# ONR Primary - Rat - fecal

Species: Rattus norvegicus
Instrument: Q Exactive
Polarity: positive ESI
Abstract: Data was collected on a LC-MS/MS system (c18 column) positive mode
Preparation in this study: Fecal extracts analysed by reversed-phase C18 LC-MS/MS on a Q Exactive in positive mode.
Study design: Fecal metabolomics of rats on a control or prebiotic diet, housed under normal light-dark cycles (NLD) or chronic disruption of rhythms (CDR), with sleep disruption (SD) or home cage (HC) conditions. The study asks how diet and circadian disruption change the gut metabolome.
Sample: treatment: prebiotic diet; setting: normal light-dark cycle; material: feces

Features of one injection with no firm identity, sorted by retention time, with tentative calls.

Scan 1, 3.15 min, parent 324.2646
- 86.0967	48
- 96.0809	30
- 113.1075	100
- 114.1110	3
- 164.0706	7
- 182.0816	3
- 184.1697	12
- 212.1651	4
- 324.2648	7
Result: Best ion formula, uncertain: C18H34N3O2+. Confidence 0.73.
Assigned peaks: m/z 86.0967 C5H12N+; m/z 96.0809 C6H10N+; m/z 113.1075 C6H13N2+; m/z 164.0706 C9H10NO2+; m/z 184.1697 C11H22NO+; m/z 324.2648 precursor

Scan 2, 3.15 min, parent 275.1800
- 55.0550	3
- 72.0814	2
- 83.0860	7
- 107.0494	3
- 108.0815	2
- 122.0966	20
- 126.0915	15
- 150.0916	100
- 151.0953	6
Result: Fragments with one fitting formula: 126.0915 C7H12NO+, 83.0860 C6H11+.

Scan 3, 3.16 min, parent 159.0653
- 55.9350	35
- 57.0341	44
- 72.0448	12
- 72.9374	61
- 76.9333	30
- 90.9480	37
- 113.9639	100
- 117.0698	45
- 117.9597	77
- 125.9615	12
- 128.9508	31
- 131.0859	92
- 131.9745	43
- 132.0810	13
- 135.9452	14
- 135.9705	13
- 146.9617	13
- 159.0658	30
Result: Best ion formula, uncertain: C7H11O4+. This scan alone may not settle the call. Much of the strong signal is not assigned to this ion.

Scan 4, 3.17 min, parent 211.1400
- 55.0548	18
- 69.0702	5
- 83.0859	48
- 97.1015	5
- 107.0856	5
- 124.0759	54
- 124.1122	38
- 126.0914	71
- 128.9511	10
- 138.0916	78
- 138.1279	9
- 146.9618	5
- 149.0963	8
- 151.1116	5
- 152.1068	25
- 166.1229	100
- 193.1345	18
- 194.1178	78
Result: Fragments with one fitting formula: 138.1279 C9H16N+.

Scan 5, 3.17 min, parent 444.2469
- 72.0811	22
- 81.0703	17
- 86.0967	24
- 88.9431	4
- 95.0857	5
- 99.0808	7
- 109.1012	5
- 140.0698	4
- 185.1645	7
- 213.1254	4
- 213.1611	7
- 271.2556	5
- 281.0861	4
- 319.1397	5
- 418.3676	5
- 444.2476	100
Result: Fragments with one fitting formula: 109.1012 C8H13+, 99.0808 C6H11O+, 95.0857 C7H11+, 86.0967 C5H12N+, 81.0703 C6H9+, 72.0811 C4H10N+.

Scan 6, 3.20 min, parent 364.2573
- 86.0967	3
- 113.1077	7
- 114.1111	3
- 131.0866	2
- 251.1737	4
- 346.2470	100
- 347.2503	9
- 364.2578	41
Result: Best ion formula, uncertain: C18H35N3NaO3+. Confidence 0.65.
Assigned peaks: m/z 113.1077 C6H13N2+; m/z 251.1737 C12H24N2NaO2+; m/z 346.2470 C18H33N3NaO2+ loss of H2O; m/z 364.2578 precursor

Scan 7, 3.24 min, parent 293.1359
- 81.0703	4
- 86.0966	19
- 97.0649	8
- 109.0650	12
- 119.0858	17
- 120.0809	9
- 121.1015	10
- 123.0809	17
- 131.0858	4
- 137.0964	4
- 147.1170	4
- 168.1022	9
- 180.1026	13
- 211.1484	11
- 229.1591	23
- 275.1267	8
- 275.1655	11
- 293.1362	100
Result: Mass differences fit H2O to 275.1267. Fragments with one fitting formula: 147.1170 C11H15+, 137.0964 C9H13O+, 131.0858 C10H11+, 123.0809 C8H11O+, 121.1015 C9H13+, 120.0809 C8H10N+, 119.0858 C9H11+, 109.0650 C7H9O+, 97.0649 C6H9O+, 86.0966 C5H12N+, 81.0703 C6H9+.

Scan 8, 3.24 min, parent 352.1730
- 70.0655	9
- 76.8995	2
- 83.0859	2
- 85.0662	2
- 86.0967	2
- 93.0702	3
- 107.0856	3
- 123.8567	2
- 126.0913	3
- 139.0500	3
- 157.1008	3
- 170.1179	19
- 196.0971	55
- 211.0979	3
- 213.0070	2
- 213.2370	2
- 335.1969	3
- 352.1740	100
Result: Best ion formula, uncertain: C16H27NNaO6+. This scan alone may not settle the call. Confidence 0.69.
Ranked candidates for C16H27NO6 [M+Na]+: Gabapentin enacarbil, CC(OC(=O)NCC1(CC(=O)O)CCCCC1)OC(=O)C(C)C: 0.11; none of these: 0.89
Assigned peaks: m/z 70.0655 C4H8N+; m/z 83.0859 C6H11+; m/z 93.0702 C7H9+; m/z 107.0856 C8H11+; m/z 126.0913 C7H12NO+; m/z 157.1008 C12H13+; m/z 170.1179 C9H16NO2+; m/z 196.0971 C10H14NO3+; m/z 352.1740 precursor

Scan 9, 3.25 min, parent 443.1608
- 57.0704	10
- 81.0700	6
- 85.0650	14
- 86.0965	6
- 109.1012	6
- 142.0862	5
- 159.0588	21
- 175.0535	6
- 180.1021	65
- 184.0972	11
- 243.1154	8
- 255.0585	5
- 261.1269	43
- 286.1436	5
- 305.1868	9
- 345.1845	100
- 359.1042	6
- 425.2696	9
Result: Ion C16H32N2O8PS+, likely [M+H]+ of C16H31N2O8PS; structure open. Class: Carboxylic acids and derivatives. Confidence 0.87.
Assigned peaks: m/z 57.0704 C4H9+; m/z 81.0700 C6H9+; m/z 85.0650 C5H9O+; m/z 86.0965 C5H12N+; m/z 109.1012 C8H13+; m/z 142.0862 C7H12NO2+; m/z 159.0588 C6H11N2OS+; m/z 180.1021 C10H14NO2+; m/z 184.0972 C9H14NO3+; m/z 261.1269 C11H21N2O3S+; m/z 305.1868 C15H30O4P+; m/z 345.1845 C16H29N2O4S+ loss of H3PO4; m/z 359.1042 C11H24N2O7PS+ loss of C5H8O

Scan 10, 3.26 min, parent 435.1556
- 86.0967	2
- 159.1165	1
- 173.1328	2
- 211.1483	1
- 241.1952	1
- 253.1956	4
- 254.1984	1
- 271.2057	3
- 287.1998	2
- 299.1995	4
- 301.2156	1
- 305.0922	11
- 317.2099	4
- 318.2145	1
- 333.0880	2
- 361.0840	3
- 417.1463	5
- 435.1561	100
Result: Ion C19H28N2NaO6S+, likely [M+Na]+ of C19H28N2O6S; structure open. This scan alone may not settle the call. Confidence 0.82.
Ranked candidates for C19H28N2O6S [M+Na]+: CC(C)(CO)C(O)C(=O)NCCC(=O)NCCSC(=O)C(O)c1ccccc1 (in silico): 0.13; CC(C)(CO)C(O)C(=O)NCCC(=O)NCCSC(=O)Cc1ccc(O)cc1 (in silico): 0.04; none of these: 0.83
Assigned peaks: m/z 86.0967 C5H12N+; m/z 159.1165 C12H15+; m/z 173.1328 C13H17+; m/z 211.1483 C16H19+; m/z 241.1952 C18H25+; m/z 299.1995 C18H28NaO2+; m/z 305.0922 C13H18N2NaO3S+; m/z 333.0880 C14H18N2NaO4S+; m/z 361.0840 C15H18N2NaO5S+ loss of C4H10O; m/z 417.1463 C19H26N2NaO5S+ loss of H2O; m/z 435.1561 precursor

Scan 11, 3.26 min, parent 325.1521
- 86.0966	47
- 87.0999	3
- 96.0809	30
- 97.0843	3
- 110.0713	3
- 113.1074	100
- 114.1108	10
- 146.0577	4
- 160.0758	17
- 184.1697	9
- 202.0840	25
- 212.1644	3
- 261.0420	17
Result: Best ion formula, uncertain: C17H22N2NaO3+. This scan alone may not settle the call. Confidence 0.73.
Assigned peaks: m/z 86.0966 C5H12N+; m/z 96.0809 C6H10N+; m/z 113.1074 C6H13N2+; m/z 160.0758 C10H10NO+; m/z 202.0840 C10H13NNaO2+

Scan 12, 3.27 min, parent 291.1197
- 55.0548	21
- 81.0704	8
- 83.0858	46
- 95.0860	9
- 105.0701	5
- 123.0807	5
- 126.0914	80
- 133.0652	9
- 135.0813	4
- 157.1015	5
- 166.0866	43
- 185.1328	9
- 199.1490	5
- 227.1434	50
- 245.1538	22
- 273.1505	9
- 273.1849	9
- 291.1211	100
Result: The ion is C14H20NaO5+. This scan alone may not settle the call.

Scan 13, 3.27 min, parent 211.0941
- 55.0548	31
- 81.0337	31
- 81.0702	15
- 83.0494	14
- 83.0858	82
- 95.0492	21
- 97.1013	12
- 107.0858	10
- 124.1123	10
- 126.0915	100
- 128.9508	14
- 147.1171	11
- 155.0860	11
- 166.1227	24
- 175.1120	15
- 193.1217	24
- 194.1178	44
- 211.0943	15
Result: Best ion formula, uncertain: C9H16NaO4+.

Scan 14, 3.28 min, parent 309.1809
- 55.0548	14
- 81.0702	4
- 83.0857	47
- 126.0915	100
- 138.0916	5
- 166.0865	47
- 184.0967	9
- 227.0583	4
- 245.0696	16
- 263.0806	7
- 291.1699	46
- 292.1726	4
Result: Best ion formula, uncertain: C19H26NaO2+. Another ion of the same compound would help confirm this. Much of the strong signal is not assigned to this ion.

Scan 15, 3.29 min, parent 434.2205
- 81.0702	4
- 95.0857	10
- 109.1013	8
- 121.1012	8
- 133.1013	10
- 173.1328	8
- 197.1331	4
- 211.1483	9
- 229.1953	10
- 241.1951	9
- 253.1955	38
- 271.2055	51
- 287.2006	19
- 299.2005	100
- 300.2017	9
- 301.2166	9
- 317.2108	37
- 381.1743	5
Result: Fragments with one fitting formula: 173.1328 C13H17+, 133.1013 C10H13+, 121.1012 C9H13+, 109.1013 C8H13+, 95.0857 C7H11+. Tentative formulas, best first: C22H33N3O4P+ (100% of fragment height).

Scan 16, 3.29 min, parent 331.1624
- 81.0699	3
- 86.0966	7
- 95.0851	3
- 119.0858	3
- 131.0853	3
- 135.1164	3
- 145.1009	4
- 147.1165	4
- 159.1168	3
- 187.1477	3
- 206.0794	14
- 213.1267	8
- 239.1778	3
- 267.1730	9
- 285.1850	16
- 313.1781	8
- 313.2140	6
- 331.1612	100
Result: Fragments with one fitting formula: 159.1168 C12H15+, 147.1165 C11H15+, 145.1009 C11H13+, 135.1164 C10H15+, 131.0853 C10H11+, 119.0858 C9H11+, 95.0851 C7H11+, 86.0966 C5H12N+, 81.0699 C6H9+.

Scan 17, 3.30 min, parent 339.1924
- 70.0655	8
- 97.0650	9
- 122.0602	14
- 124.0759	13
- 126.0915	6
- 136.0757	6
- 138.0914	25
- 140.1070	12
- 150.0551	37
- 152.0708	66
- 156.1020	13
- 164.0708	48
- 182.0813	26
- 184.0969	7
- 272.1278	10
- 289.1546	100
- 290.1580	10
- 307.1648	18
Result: The ion is C20H28NaO3+. Another ion of the same compound would help confirm this. Much of the strong signal is not assigned to this ion.

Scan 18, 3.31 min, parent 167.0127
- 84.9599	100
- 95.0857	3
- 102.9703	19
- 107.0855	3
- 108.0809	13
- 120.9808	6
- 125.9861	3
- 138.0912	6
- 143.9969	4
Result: Reads as inorganic or metal-containing ion. Confidence 0.80.

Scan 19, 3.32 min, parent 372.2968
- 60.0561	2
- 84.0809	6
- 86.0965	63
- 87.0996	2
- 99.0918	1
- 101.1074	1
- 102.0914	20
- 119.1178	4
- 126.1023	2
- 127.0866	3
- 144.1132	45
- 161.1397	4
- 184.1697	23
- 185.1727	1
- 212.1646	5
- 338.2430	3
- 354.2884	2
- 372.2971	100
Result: Tentative formulas, best first: C18H38N5O3+ (86% of fragment height). The first would be C18H37N5O3 as [M+H]+. Assuming C18H38N5O3+: fragments: 212.1646 C12H22NO2+, 184.1697 C11H22NO+, 161.1397 C6H17N4O+, 144.1132 C6H14N3O+, 127.0866 C6H11N2O+, 119.1178 C5H15N2O+, 102.0914 C5H12NO+, 86.0965 C5H12N+, 84.0809 C5H10N+.

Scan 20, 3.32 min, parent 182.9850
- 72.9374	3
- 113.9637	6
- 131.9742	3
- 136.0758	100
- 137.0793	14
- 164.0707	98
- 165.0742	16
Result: Probably not a sample metabolite as such: iron adduct ion, FeC5H7N2O2+. This scan alone may not settle the call. Confidence 0.92.

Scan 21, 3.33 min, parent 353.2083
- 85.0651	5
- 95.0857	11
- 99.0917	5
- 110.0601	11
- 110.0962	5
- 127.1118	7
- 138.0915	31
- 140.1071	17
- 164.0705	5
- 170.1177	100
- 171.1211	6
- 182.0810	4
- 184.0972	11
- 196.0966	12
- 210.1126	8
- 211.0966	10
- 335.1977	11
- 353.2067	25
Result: Mass differences fit H2O to 335.1977. Tentative formulas, best first: C18H29N2O5+ (96% of fragment height). The first would be C18H28N2O5 as [M+H]+. Assuming C18H29N2O5+: fragments: 335.1977 C18H27N2O4+, 211.0966 C11H15O4+, 210.1126 C11H16NO3+, 196.0966 C10H14NO3+, 184.0972 C9H14NO3+, 170.1177 C9H16NO2+, 164.0705 C9H10NO2+, 140.1071 C8H14NO+, 138.0915 C8H12NO+, 127.1118 C8H15O+, 110.0962 C7H12N+, 110.0601 C6H8NO+, 99.0917 C5H11N2+, 95.0857 C7H11+, 85.0651 C5H9O+.

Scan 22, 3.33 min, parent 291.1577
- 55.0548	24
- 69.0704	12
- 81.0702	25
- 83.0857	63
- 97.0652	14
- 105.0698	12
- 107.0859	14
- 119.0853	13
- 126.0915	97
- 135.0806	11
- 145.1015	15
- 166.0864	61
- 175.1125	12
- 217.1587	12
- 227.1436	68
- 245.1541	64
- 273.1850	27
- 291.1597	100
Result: Best ion formula, uncertain: C17H23O4+. Confidence 0.80.
Assigned peaks: m/z 55.0548 C4H7+; m/z 69.0704 C5H9+; m/z 81.0702 C6H9+; m/z 83.0857 C6H11+; m/z 97.0652 C6H9O+; m/z 105.0698 C8H9+; m/z 107.0859 C8H11+; m/z 119.0853 C9H11+; m/z 135.0806 C9H11O+; m/z 145.1015 C11H13+; m/z 175.1125 C12H15O+; m/z 217.1587 C15H21O+ loss of C2H2O3; m/z 227.1436 C16H19O+ loss of CH2O2 + H2O; m/z 245.1541 C16H21O2+ loss of CH2O2; m/z 291.1597 precursor

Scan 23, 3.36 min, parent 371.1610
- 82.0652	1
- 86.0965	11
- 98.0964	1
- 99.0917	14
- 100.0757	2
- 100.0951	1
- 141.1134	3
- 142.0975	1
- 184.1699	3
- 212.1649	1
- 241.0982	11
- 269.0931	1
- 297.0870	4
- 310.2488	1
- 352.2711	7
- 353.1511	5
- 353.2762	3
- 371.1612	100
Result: Mass differences fit H2O to 353.1511. Fragments with one fitting formula: 142.0975 C6H12N3O+, 141.1134 C6H13N4+, 100.0757 C5H10NO+, 99.0917 C5H11N2+, 98.0964 C6H12N+, 86.0965 C5H12N+, 82.0652 C5H8N+. Tentative formulas, best first: C20H23N2O5+ (67% of fragment height).

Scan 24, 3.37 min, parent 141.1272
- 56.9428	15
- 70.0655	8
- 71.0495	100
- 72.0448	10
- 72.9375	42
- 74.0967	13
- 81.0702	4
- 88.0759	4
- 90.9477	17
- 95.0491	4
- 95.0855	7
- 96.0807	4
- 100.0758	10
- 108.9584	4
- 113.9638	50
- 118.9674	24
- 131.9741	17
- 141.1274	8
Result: Ion C9H17O+, likely [M+H]+ of C9H16O; structure open. Much of the strong signal is not assigned to this ion.

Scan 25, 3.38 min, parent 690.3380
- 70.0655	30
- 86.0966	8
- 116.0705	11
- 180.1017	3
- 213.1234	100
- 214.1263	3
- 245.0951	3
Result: Best ion formula, uncertain: C30H52N5O11S+. This scan alone may not settle the call. Confidence 0.89.
Assigned peaks: m/z 70.0655 C4H8N+; m/z 86.0966 C5H12N+; m/z 116.0705 C5H10NO2+; m/z 213.1234 C10H17N2O3+
